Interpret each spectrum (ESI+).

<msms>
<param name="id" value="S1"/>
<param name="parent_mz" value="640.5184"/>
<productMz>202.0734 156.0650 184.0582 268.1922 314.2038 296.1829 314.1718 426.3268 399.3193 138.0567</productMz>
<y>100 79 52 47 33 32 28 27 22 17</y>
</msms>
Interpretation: Tentative composition C37H70NO7+. A better scan would help confirm this. tR 561 s.
Peak assignments: 156.0650 = C7H10NO3+; 268.1922 = C15H26NO3+

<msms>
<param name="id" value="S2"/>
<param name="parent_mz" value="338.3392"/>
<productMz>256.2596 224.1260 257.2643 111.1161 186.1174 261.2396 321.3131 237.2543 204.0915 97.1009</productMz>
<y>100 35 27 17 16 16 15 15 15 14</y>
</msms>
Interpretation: Composition C22H44NO+; not identified further. A better scan would help confirm this. Some main peaks are unassigned, so the spectrum may be mixed. tR 540 s.

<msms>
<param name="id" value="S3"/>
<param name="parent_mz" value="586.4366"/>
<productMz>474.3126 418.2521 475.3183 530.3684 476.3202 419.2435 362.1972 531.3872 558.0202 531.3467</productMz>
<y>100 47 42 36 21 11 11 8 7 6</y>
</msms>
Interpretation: Tentative composition C36H61NO3P+. tR 586 s.
Peak assignments: 418.2521 = C24H37NO3P+; 474.3126 = C28H45NO3P+

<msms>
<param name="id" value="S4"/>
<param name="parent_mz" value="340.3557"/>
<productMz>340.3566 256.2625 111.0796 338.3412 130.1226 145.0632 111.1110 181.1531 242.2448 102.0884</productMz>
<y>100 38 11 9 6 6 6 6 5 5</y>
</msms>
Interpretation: Ion C22H46NO+, likely [M+H]+ of C22H45NO; structure open. tR 538 s.
Peak assignments: 111.0796 = C7H11O+; 130.1226 = C7H16NO+; 256.2625 = C16H34NO+ (C6H12 lost); 340.3566 = C22H46NO+ precursor
Chance of each structure for C22H45NO [M+H]+: N-hexylhexadecanamide, CCCCCCCCCCCCCCCC(=O)NCCCCCC, p=0.45; other, p=0.55

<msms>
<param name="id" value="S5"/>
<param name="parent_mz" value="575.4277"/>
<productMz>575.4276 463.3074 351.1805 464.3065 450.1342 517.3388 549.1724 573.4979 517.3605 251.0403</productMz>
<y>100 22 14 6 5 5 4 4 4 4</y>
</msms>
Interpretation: Tentative composition C33H60NaO6+. tR 582 s.

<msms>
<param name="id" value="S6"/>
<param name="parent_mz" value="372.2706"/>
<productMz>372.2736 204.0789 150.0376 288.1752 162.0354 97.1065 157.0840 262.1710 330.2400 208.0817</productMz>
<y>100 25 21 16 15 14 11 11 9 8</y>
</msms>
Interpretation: Composition C24H38NS+; not identified further. A better scan would help confirm this. tR 566 s.

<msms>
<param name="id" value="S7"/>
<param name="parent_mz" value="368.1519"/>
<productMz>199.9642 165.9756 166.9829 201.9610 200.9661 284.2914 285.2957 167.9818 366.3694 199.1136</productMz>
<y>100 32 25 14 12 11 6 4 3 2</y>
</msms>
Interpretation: Tentative composition C19H30NS3+. tR 523 s.

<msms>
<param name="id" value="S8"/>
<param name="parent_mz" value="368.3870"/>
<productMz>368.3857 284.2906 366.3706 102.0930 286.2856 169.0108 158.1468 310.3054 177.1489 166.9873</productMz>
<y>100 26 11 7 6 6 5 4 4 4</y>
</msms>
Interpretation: Tentative composition C24H50NO+. tR 570 s.

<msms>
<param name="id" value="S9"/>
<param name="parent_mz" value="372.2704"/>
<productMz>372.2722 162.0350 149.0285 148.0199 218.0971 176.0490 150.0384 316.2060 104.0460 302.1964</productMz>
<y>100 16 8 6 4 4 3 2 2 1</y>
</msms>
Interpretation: Tentative composition C24H38NS+. A better scan would help confirm this. tR 564 s.

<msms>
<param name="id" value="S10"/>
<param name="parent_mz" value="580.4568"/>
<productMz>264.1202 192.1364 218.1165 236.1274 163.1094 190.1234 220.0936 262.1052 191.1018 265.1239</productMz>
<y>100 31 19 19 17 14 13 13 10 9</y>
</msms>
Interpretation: Tentative composition C34H62NO6+. This ion alone may not settle the call. Some main peaks are unassigned, so the spectrum may be mixed. tR 531 s.

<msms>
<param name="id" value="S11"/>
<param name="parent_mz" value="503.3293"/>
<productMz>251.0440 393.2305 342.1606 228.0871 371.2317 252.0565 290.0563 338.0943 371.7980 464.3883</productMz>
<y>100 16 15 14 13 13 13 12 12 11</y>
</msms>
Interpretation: Tentative composition C30H48O4P+. A better scan would help confirm this. Some main peaks are unassigned, so the spectrum may be mixed. tR 549 s.

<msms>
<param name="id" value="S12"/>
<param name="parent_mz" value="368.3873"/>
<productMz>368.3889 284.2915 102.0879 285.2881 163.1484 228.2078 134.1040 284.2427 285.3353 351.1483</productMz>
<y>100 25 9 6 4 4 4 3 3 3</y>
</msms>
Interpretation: Tentative composition C24H50NO+. A better scan would help confirm this. tR 568 s.

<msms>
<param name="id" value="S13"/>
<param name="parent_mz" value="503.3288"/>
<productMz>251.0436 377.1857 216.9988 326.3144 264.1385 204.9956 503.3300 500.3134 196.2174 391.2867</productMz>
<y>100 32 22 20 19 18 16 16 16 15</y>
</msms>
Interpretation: Tentative composition C30H48O4P+. A better scan would help confirm this. Some main peaks are unassigned, so the spectrum may be mixed. tR 540 s.

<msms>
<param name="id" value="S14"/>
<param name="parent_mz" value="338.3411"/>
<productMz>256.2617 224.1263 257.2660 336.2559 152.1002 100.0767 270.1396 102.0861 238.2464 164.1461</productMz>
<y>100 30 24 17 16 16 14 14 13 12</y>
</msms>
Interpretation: Composition C22H44NO+; not identified further. Some main peaks are unassigned, so the spectrum may be mixed. tR 539 s.

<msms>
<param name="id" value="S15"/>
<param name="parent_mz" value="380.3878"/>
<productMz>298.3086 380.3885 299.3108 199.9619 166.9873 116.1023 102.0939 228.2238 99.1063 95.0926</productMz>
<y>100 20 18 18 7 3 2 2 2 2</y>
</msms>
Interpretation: Tentative composition C25H50NO+. A better scan would help confirm this. tR 539 s.
Peak assignments: 298.3086 = C19H40NO+ (C6H10 lost); 380.3885 = C25H50NO+ precursor

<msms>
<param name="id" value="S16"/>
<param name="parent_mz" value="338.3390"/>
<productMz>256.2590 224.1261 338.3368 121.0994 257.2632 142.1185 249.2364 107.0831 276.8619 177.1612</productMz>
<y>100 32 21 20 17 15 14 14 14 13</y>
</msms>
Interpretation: Composition C22H44NO+; not identified further. A better scan would help confirm this. Some main peaks are unassigned, so the spectrum may be mixed. tR 540 s.

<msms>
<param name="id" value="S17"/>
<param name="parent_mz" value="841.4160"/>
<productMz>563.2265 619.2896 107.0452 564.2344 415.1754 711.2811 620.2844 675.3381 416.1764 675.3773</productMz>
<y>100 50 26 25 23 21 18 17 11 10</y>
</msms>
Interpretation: [M+H]+ of C49H60O12; best candidate, uncertain: CC(C)(C)c1cc(CCC(=O)OCC(COC(=O)CCc2ccc(O)cc2)(COC(=O)CCc2ccc(O)cc2)COC(=O)CCc2ccc(O)cc2)cc(C(C)(C)C)c1O. A better scan would help confirm this. tR 587 s.
Peak assignments: 415.1754 = C23H27O7+; 563.2265 = C32H35O9+; 619.2896 = C36H43O9+; 675.3381 = C36H51O12+; 711.2811 = C41H43O11+
Chance of each structure for C49H60O12 [M+H]+: CC(C)(C)c1cc(CCC(=O)OCC(COC(=O)CCc2ccc(O)cc2)(COC(=O)CCc2ccc(O)cc2)COC(=O)CCc2ccc(O)cc2)cc(C(C)(C)C)c1O, p=0.59; other, p=0.41

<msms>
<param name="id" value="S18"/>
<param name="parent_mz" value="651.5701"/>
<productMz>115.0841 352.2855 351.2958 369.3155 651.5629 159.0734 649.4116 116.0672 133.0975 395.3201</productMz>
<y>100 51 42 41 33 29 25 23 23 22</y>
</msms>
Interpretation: Tentative composition C39H75N2O5+. A better scan would help confirm this. tR 514 s.

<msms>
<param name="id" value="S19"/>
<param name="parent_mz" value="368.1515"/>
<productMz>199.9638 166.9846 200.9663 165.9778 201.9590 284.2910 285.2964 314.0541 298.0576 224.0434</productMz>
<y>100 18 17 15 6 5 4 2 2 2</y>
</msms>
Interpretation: Tentative composition C19H30NS3+. tR 521 s.

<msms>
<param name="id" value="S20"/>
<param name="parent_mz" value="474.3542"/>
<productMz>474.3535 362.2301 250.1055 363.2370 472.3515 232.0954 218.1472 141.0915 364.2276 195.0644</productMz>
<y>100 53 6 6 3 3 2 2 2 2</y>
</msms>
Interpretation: Tentative composition C27H49NNaO4+. This ion alone may not settle the call. tR 506 s.
Peak assignments: 362.2301 = C19H33NNaO4+

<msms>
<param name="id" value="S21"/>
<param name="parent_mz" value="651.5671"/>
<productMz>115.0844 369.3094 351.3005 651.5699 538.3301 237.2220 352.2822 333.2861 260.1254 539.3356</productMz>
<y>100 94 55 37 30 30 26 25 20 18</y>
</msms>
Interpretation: Composition C39H75N2O5+; not identified further. A better scan would help confirm this. tR 513 s.

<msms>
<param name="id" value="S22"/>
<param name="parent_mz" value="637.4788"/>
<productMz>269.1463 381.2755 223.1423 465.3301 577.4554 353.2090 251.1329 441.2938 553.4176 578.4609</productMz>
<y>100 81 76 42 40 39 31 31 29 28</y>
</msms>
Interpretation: Tentative composition C39H66NaO5+. This ion alone may not settle the call. tR 517 s.

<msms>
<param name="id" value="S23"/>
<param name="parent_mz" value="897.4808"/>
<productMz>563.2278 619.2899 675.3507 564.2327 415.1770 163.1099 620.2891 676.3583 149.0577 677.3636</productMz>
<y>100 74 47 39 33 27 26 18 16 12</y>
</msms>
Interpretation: Tentative composition C53H69O12+. tR 550 s.
Peak assignments: 415.1770 = C23H27O7+; 563.2278 = C32H35O9+; 619.2899 = C36H43O9+; 675.3507 = C40H51O9+; 677.3636 = C40H53O9+
Chance of each structure for C53H68O12 [M+H]+: CC(C)(C)c1cc(CCC(=O)OCC(COC(=O)CCc2ccc(O)cc2)(COC(=O)CCc2ccc(O)cc2)COC(=O)CCc2cc(C(C)(C)C)c(O)c(C(C)(C)C)c2)ccc1O (in silico), p=0.14; other, p=0.86

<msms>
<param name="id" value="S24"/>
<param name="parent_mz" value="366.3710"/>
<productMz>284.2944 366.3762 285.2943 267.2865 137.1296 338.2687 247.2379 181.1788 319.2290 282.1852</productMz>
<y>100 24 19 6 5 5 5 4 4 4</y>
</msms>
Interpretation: [M+H]+ of C24H47NO; probably N-cyclohexyloctadecanamide, CCCCCCCCCCCCCCCCCC(=O)NC1CCCCC1 or a near isomer. A better scan would help confirm this. tR 550 s.
Peak assignments: 284.2944 = C18H38NO+ (C6H10 lost); 366.3762 = C24H48NO+ precursor
Chance of each structure for C24H47NO [M+H]+: N-cyclohexyloctadecanamide, CCCCCCCCCCCCCCCCCC(=O)NC1CCCCC1, p=0.73; other, p=0.27

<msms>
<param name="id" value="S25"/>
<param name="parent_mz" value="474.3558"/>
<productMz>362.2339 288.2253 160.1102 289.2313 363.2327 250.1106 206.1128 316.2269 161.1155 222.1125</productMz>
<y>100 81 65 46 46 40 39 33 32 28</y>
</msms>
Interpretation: Tentative composition C29H48NO4+. Some main peaks are unassigned, so the spectrum may be mixed. tR 533 s.

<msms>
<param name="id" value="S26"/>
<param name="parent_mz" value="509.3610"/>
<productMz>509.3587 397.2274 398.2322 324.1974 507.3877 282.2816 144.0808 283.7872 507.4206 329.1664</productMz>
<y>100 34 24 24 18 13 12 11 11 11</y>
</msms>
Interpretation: By mass alone: 144.0808 C10H10N+. tR 554 s.

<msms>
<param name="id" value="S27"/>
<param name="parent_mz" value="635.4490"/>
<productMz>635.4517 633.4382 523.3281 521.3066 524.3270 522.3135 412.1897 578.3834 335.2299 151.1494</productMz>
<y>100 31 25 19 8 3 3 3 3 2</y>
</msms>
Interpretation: By mass alone: 151.1494 C11H19+. Tentative formulas, best first: C35H64NaO8+ 0.12. tR 553 s.

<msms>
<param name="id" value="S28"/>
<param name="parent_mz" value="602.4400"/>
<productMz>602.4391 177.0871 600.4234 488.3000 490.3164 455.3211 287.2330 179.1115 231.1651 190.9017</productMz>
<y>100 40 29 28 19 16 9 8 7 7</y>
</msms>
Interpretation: Tentative composition C34H61NNaO6+. A better scan would help confirm this. tR 536 s.
Peak assignments: 177.0871 = C9H14NaO2+; 287.2330 = C18H32NaO+; 488.3000 = C26H43NNaO6+; 490.3164 = C26H45NNaO6+; 602.4391 = C34H61NNaO6+ precursor

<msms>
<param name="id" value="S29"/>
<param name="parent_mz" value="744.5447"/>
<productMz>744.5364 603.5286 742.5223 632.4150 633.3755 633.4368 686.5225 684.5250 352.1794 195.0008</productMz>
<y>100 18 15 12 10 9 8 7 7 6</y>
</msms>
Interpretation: Precursor loses C2H4O2 to 684.5250, C2H8NO4P to 603.5286. tR 561 s.

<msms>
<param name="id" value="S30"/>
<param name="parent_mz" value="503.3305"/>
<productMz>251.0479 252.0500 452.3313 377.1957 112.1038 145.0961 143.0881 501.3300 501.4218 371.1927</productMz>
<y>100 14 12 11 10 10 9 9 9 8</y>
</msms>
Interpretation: Tentative composition C30H48O4P+. A better scan would help confirm this. tR 539 s.

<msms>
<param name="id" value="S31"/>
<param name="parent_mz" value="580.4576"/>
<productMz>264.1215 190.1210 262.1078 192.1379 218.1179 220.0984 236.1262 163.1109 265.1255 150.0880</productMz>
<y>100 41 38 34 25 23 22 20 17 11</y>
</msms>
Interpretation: Tentative composition C34H62NO6+. This ion alone may not settle the call. tR 533 s.
Peak assignments: 163.1109 = C11H15O+; 190.1210 = C12H16NO+; 192.1379 = C12H18NO+; 218.1179 = C13H16NO2+; 220.0984 = C12H14NO3+; 236.1262 = C13H18NO3+; 262.1078 = C14H16NO4+; 264.1215 = C14H18NO4+

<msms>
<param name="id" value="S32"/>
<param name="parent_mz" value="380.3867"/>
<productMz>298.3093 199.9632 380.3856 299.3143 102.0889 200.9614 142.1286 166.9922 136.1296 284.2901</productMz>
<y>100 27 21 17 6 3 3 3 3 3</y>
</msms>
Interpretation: Tentative composition C25H50NO+. A better scan would help confirm this. tR 540 s.
Peak assignments: 298.3093 = C19H40NO+ (C6H10 lost); 380.3856 = C25H50NO+ precursor

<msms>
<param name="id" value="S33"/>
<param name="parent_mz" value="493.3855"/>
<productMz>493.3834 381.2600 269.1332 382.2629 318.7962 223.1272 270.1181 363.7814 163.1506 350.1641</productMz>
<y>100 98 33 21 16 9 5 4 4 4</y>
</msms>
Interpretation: Ion C28H54NaO5+, likely [M+Na]+ of C28H54O5; structure open. A better scan would help confirm this. tR 572 s.
Peak assignments: 381.2600 = C20H38NaO5+; 493.3834 = C28H54NaO5+ precursor
Chance of each structure for C28H54O5 [M+Na]+: 2-ethylhexyl 6-[6-(2-ethylhexoxy)-6-oxohexoxy]hexanoate, CCCCC(CC)COC(=O)CCCCCOCCCCCC(=O)OCC(CC)CCCC, p=0.17; other, p=0.83

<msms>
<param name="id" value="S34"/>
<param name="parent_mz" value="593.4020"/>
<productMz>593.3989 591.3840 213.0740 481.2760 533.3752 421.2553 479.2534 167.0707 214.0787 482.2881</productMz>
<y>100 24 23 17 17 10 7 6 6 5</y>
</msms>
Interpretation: Composition C32H58NaO8+; not identified further. tR 523 s.
Peak assignments: 167.0707 = C9H11O3+; 421.2553 = C22H38NaO6+; 481.2760 = C24H42NaO8+; 593.3989 = C32H58NaO8+ precursor

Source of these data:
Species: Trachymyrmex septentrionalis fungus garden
MS platform: maXis
Study design: Fungus garden extracts from Trachymyrmex septentrionalis ant colonies were profiled by LC-MS/MS to test an ion identity networking workflow. The design is observational across colonies, with methanol blanks and a standard mix.
Preparation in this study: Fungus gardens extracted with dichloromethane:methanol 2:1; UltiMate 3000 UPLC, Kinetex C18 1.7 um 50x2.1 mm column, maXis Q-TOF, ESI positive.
Latitude and longitude as deposited: 34.58 N, 78.45 W
Material: fungus garden
Method: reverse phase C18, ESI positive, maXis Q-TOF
Extract: dichloromethane-methanol 2:1
Title: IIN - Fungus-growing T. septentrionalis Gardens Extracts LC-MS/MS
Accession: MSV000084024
